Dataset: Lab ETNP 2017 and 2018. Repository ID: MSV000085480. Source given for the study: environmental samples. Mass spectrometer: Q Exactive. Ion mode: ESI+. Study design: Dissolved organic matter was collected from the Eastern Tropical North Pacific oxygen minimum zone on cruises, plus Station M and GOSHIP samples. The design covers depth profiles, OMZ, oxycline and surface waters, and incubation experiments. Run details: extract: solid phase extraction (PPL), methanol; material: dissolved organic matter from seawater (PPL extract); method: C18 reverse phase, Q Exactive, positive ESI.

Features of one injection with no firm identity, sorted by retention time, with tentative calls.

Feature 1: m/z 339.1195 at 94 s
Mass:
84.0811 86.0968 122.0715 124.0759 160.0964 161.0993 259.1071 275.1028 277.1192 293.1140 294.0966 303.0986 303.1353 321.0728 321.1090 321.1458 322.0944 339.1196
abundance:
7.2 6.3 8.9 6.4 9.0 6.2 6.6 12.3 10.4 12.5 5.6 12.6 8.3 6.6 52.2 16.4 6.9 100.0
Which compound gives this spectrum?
Ion C15H19N2O7+, likely [M+H]+ of C15H18N2O7; structure open. Confidence 0.83.
Peaks:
- 84.0811 C5H10N+
- 86.0968 C5H12N+
- 124.0759 C7H10NO+
- 160.0964 C7H14NO3+
- 259.1071 C14H15N2O3+ (CH4O4 lost)
- 275.1028 C14H15N2O4+ (CH2O2 + H2O lost)
- 277.1192 C14H17N2O4+ (CH2O3 lost)
- 293.1140 C14H17N2O5+ (CH2O2 lost)
- 294.0966 C14H16NO6+ (CH3NO lost)
- 303.0986 C15H15N2O5+ (2 H2O lost)
- 321.1090 C15H17N2O6+ (H2O lost)
- 339.1196 precursor

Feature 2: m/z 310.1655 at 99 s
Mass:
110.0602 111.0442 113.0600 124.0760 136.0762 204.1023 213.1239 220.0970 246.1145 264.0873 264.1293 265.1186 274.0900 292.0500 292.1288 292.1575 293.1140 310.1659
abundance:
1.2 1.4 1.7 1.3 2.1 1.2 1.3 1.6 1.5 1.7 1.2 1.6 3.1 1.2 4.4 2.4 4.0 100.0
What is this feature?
Tentative composition C16H24NO5+. A better scan would help confirm this.

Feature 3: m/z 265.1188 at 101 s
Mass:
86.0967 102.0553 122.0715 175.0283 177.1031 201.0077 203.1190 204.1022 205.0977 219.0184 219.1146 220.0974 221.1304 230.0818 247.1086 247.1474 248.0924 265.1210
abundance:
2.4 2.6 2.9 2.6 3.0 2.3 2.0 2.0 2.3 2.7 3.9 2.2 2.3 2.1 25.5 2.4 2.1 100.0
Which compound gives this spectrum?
Formula candidates: C13H17N2O4+ (58% of fragment height). The first would be C13H16N2O4 as [M+H]+. If C13H17N2O4+: assigned ions: 248.0924 C13H14NO4+, 247.1086 C13H15N2O3+, 230.0818 C13H12NO3+, 220.0974 C12H14NO3+, 205.0977 C11H13N2O2+, 204.1022 C12H14NO2+, 203.1190 C12H15N2O+, 177.1031 C10H13N2O+, 102.0553 C4H8NO2+, 86.0967 C5H12N+. Losses from the precursor: H2O to 247.1086.

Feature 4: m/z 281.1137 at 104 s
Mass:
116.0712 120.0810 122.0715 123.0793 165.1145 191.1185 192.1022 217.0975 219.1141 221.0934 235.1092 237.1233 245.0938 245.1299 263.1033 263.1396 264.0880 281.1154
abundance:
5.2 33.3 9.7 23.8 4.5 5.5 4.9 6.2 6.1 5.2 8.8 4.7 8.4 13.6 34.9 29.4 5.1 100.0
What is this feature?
Losses from the precursor: H2O to 263.1033, 2 H2O to 245.0938, CH2O2 to 235.1092, CH2O2 + H2O to 217.0975. Low-mass fragments fit 122.0715 C6H8N3+, 120.0810 C8H10N+, 116.0712 C5H10NO2+. Often a marker: 120.0810 (phenylalanine immonium); isomers are possible.

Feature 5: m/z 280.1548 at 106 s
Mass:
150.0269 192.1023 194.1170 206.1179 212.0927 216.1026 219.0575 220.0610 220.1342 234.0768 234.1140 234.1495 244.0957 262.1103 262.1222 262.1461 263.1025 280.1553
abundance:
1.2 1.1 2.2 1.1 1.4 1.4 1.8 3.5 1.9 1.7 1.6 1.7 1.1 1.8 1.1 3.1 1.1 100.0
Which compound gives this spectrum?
Tentative composition C15H22NO4+. Confidence 0.76.
Peaks:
- 192.1023 C11H14NO2+ (C4H8O2 lost)
- 194.1170 C11H16NO2+ (C4H6O2 lost)
- 206.1179 C12H16NO2+ (C3H6O2 lost)
- 212.0927 C10H14NO4+ (C5H8 lost)
- 216.1026 C13H14NO2+ (C2H8O2 lost)
- 220.1342 C13H18NO2+ (C2H4O2 lost)
- 234.1495 C14H20NO2+ (CH2O2 lost)
- 280.1553 precursor

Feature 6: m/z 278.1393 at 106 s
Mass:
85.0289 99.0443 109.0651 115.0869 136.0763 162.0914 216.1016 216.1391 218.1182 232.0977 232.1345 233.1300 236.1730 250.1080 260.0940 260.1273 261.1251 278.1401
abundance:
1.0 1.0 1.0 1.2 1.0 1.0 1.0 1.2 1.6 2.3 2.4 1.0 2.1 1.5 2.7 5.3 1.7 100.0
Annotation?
Ion C15H20NO4+, likely [M+H]+ of C15H19NO4; structure open. Confidence 0.73.
Peaks:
- 85.0289 C4H5O2+
- 99.0443 C5H7O2+
- 109.0651 C7H9O+
- 136.0763 C8H10NO+
- 162.0914 C10H12NO+
- 216.1016 C13H14NO2+ (C2H6O2 lost)
- 216.1391 C14H18NO+ (CH2O3 lost)
- 218.1182 C13H16NO2+ (C2H4O2 lost)
- 232.0977 C13H14NO3+ (C2H6O lost)
- 250.1080 C13H16NO4+ (C2H4 lost)
- 278.1401 precursor

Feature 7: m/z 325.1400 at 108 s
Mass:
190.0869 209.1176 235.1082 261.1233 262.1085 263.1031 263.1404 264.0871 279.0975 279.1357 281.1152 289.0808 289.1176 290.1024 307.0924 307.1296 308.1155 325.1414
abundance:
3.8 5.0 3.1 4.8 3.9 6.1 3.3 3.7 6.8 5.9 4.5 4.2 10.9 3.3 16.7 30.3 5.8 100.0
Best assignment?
Ion C15H21N2O6+, likely [M+H]+ of C15H20N2O6; structure open. Confidence 0.75.
Peaks:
- 190.0869 C11H12NO2+
- 209.1176 C12H17O3+
- 235.1082 C12H15N2O3+ (C3H6O3 lost)
- 261.1233 C14H17N2O3+ (CH2O2 + H2O lost)
- 262.1085 C14H16NO4+ (CH5NO2 lost)
- 263.1031 C13H15N2O4+ (C2H6O2 lost)
- 264.0871 C13H14NO5+ (C2H7NO lost)
- 279.0975 C13H15N2O5+ (C2H6O lost)
- 289.1176 C15H17N2O4+ (2 H2O lost)
- 290.1024 C15H16NO5+ (H2O + NH3 lost)
- 307.1296 C15H19N2O5+ (H2O lost)
- 325.1414 precursor

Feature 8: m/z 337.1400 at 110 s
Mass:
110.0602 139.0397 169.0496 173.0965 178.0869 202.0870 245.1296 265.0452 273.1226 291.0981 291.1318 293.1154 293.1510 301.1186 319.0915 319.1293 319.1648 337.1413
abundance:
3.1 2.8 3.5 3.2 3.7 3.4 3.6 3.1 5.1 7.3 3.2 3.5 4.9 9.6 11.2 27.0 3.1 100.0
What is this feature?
Ion C16H21N2O6+, likely [M+H]+ of C16H20N2O6; structure open. Confidence 0.79.
Peaks:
- 110.0602 C6H8NO+
- 139.0397 C7H7O3+
- 169.0496 C8H9O4+
- 173.0965 C12H13O+
- 178.0869 C10H12NO2+
- 202.0870 C12H12NO2+
- 245.1296 C14H17N2O2+ (C2H4O4 lost)
- 265.0452 C11H9N2O6+ (C5H12 lost)
- 291.0981 C14H15N2O5+ (C2H6O lost)
- 301.1186 C16H17N2O4+ (2 H2O lost)
- 319.1293 C16H19N2O5+ (H2O lost)
- 337.1413 precursor

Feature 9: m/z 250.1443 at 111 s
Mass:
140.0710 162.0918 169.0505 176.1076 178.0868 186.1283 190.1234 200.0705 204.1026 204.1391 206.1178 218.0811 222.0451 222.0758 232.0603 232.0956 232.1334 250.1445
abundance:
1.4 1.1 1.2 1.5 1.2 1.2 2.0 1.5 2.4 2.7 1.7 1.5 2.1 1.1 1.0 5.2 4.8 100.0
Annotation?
Tentative composition C14H20NO3+. Confidence 0.89.
Peaks:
- 140.0710 C7H10NO2+
- 162.0918 C10H12NO+ (C4H8O2 lost)
- 176.1076 C11H14NO+ (C3H6O2 lost)
- 178.0868 C10H12NO2+ (C4H8O lost)
- 186.1283 C13H16N+ (CH2O2 + H2O lost)
- 190.1234 C12H16NO+ (C2H4O2 lost)
- 204.1026 C12H14NO2+ (C2H6O lost)
- 204.1391 C13H18NO+ (CH2O2 lost)
- 206.1178 C12H16NO2+ (C2H4O lost)
- 232.1334 C14H18NO2+ (H2O lost)
- 250.1445 precursor

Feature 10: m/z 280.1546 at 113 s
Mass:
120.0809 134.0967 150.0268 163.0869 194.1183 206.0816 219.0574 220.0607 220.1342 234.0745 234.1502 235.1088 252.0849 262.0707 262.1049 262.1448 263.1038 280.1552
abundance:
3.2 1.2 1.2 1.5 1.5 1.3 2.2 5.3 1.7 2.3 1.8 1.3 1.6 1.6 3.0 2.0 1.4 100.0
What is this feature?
Ion formula C15H22NO4+; adduct and structure open.

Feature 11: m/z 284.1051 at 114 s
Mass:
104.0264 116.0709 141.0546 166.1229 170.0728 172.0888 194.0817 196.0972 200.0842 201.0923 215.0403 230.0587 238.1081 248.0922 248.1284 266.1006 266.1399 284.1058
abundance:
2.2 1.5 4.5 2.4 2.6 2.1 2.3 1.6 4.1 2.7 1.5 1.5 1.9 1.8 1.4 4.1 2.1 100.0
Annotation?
Probably not a sample metabolite as such: calcium adduct ion, CaC11H20N2O4+. Confidence 0.59.

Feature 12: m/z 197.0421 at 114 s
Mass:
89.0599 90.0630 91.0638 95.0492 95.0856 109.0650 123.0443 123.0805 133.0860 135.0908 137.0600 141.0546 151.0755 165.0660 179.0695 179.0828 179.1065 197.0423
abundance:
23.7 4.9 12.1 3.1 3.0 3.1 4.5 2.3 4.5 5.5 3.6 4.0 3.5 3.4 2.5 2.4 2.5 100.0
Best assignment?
Tentative composition C7H10NaO5+.

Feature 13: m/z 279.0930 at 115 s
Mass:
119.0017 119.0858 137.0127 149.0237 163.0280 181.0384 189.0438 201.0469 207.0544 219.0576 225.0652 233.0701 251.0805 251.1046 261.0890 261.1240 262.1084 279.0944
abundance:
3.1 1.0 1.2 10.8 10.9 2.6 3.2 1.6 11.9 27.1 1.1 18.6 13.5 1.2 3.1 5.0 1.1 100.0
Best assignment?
Tentative composition C18H16OP+.

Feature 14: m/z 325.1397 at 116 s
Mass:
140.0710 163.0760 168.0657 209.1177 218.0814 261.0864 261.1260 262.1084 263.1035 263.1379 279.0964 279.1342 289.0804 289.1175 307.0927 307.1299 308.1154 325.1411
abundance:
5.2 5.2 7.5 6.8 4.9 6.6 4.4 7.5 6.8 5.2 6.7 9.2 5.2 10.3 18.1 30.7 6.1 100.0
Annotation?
Ion C15H21N2O6+, likely [M+H]+ of C15H20N2O6; structure open. Confidence 0.71.
Peaks:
- 140.0710 C7H10NO2+
- 163.0760 C10H11O2+
- 168.0657 C8H10NO3+
- 209.1177 C12H17O3+
- 218.0814 C12H12NO3+
- 261.0864 C13H13N2O4+ (C2H8O2 lost)
- 262.1084 C14H16NO4+ (CH5NO2 lost)
- 263.1035 C13H15N2O4+ (C2H6O2 lost)
- 279.1342 C14H19N2O4+ (CH2O2 lost)
- 307.1299 C15H19N2O5+ (H2O lost)
- 325.1411 precursor

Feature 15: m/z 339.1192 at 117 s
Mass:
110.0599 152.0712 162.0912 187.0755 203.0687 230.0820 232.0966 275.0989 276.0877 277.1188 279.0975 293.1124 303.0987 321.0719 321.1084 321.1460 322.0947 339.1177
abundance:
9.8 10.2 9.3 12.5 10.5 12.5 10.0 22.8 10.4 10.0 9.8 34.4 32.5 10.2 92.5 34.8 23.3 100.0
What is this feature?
Ion C15H19N2O7+, likely [M+H]+ of C15H18N2O7; structure open. Confidence 0.86.
Peaks:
- 110.0599 C6H8NO+
- 152.0712 C8H10NO2+
- 162.0912 C10H12NO+
- 187.0755 C12H11O2+
- 230.0820 C13H12NO3+
- 232.0966 C13H14NO3+
- 276.0877 C14H14NO5+ (CH5NO2 lost)
- 277.1188 C14H17N2O4+ (CH2O3 lost)
- 279.0975 C13H15N2O5+ (C2H4O2 lost)
- 303.0987 C15H15N2O5+ (2 H2O lost)
- 321.1084 C15H17N2O6+ (H2O lost)
- 339.1177 precursor

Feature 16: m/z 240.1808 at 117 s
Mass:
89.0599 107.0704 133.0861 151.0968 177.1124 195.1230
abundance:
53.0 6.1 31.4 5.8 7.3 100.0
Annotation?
[M+NH4]+ of C10H22O5, probably 3,6,9,12-Tetraoxatetradecan-1-ol, CCOCCOCCOCCOCCO. Confidence 0.73.
Candidates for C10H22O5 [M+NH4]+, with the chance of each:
- 3,6,9,12-Tetraoxatetradecan-1-ol, CCOCCOCCOCCOCCO: 0.73
- none of these: 0.27
Peaks:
- 89.0599 C4H9O2+
- 107.0704 C4H11O3+ (*OCCOCCO)
- 151.0968 C6H15O4+ (*OCCOCCOCCO)
- 177.1124 C8H17O4+ (C2H9NO lost)
- 195.1230 C8H19O5+ (C2H7N lost)

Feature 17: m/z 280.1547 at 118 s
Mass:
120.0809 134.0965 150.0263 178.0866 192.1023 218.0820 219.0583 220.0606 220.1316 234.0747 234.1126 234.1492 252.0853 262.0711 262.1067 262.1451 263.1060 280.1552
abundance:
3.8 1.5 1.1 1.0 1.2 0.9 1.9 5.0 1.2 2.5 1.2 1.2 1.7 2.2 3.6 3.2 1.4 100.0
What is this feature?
Tentative composition C15H22NO4+.

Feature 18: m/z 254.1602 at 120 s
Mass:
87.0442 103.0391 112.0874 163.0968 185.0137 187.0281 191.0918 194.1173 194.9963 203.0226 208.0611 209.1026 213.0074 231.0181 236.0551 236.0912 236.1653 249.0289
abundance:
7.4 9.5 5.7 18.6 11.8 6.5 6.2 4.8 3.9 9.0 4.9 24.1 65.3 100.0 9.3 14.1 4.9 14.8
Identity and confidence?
Ion formula C10H24NO6+; adduct and structure open. A better scan would help confirm this.

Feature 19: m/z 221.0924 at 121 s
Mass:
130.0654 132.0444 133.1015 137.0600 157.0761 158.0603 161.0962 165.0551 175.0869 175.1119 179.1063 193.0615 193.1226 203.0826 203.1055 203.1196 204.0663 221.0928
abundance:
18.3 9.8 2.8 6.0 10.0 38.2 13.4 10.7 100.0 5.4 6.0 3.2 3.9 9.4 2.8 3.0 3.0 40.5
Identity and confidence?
Tentatively Oxindolylalanine, NC(CC1C(=O)Nc2ccccc21)C(=O)O (C11H12N2O3, [M+H]+). Confidence 0.62.
Candidates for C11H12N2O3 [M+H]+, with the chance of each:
- Oxindolylalanine, NC(CC1C(=O)Nc2ccccc21)C(=O)O: 0.62
- O=C(O)C1CC2c3ccccc3NOC2N1: 0.04
- 2-(3-amino-2-oxo-3,4-dihydro-1H-quinolin-4-yl)acetic acid, NC1C(=O)Nc2ccccc2C1CC(=O)O: 0.04
- O=C(O)C1CC2(O)c3ccccc3NC2N1: 0.03
- none of these: 0.27
Peaks:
- 130.0654 C9H8N+ (C2H5NO3 lost)
- 132.0444 C8H6NO+ (C3H7NO2 lost)
- 137.0600 C8H9O2+ (C3H4N2O lost)
- 157.0761 C10H9N2+ (CH2O2 + H2O lost)
- 158.0603 C10H8NO+ (CH5NO2 lost)
- 165.0551 C9H9O3+ (C2H4N2 lost)
- 175.0869 C10H11N2O+ (CH2O2 lost)
- 203.0826 C11H11N2O2+ (H2O lost)
- 221.0928 precursor

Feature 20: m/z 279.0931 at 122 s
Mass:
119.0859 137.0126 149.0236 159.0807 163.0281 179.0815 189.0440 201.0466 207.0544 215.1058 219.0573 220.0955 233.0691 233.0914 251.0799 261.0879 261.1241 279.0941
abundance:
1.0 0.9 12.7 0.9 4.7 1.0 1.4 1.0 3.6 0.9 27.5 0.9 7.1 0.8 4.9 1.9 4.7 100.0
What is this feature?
Tentative composition C18H16OP+.

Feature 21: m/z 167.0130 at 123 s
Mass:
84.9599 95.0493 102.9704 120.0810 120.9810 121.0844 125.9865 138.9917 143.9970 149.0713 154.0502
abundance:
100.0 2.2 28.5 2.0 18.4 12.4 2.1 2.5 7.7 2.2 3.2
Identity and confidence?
Likely inorganic or metal-containing ion. Confidence 0.80.

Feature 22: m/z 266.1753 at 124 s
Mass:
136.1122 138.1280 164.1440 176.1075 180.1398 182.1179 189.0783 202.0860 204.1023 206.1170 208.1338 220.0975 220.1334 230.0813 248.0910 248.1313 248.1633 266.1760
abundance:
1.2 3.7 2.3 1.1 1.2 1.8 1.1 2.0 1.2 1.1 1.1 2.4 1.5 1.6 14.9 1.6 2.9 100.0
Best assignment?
Ion formula C15H24NO3+; adduct and structure open. A better scan would help confirm this.

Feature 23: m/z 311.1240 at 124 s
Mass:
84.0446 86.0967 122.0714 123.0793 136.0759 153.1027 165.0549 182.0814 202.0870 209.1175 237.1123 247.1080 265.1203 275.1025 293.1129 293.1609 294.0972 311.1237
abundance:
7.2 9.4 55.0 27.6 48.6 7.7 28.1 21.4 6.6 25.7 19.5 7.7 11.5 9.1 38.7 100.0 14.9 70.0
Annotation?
Tentative composition C14H19N2O6+. Confidence 0.73.
Peaks:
- 84.0446 C4H6NO+
- 86.0967 C5H12N+
- 136.0759 C8H10NO+
- 153.1027 C8H13N2O+
- 165.0549 C9H9O3+
- 182.0814 C9H12NO3+
- 202.0870 C12H12NO2+
- 209.1175 C12H17O3+
- 237.1123 C13H17O4+ (CH2N2O2 lost)
- 247.1080 C13H15N2O3+ (CH2O2 + H2O lost)
- 275.1025 C14H15N2O4+ (2 H2O lost)
- 293.1129 C14H17N2O5+ (H2O lost)
- 294.0972 C14H16NO6+ (NH3 lost)
- 311.1237 precursor

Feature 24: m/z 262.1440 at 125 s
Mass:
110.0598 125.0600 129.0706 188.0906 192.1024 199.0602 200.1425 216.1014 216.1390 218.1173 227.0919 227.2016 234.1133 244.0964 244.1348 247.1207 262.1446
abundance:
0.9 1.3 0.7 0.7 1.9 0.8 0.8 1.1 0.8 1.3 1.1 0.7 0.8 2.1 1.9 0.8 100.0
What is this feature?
Ion formula C15H20NO3+; adduct and structure open. Confidence 0.97.
Peaks:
- 110.0598 C6H8NO+
- 125.0600 C7H9O2+
- 129.0706 C10H9+
- 192.1024 C11H14NO2+ (C4H6O lost)
- 216.1014 C13H14NO2+ (C2H6O lost)
- 216.1390 C14H18NO+ (CH2O2 lost)
- 218.1173 C13H16NO2+ (C2H4O lost)
- 234.1133 C13H16NO3+ (C2H4 lost)
- 247.1207 C14H17NO3+•
- 262.1446 precursor

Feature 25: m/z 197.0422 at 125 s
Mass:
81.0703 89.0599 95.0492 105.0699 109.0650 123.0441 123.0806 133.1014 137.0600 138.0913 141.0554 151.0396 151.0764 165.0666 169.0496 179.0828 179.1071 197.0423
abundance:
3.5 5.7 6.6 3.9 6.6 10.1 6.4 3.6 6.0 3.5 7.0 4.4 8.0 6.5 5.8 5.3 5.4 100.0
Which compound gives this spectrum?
Tentative composition C7H10NaO5+. A better scan would help confirm this.
